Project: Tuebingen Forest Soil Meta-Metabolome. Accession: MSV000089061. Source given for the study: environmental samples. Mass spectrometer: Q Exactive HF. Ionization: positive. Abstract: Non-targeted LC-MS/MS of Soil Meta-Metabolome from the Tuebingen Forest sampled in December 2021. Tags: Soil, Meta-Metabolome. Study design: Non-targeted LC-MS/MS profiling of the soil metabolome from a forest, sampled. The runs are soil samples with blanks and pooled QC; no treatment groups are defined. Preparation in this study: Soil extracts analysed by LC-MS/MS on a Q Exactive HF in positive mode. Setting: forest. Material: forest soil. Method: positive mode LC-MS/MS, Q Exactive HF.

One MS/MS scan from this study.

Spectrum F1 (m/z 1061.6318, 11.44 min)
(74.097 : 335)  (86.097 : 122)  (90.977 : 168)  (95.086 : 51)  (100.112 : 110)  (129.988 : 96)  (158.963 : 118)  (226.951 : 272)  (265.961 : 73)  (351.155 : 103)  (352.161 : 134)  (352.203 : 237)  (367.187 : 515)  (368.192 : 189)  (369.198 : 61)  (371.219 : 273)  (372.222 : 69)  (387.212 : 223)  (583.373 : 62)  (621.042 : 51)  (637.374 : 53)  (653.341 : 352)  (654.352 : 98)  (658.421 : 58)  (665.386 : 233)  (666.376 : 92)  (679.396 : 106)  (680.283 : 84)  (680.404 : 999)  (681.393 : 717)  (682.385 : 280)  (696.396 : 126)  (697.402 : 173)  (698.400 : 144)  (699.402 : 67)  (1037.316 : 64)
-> Fragments with one fitting formula: 100.112 C6H14N+, 95.086 C7H11+, 86.097 C5H12N+, 74.097 C4H12N+. No formula scored well. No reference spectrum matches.
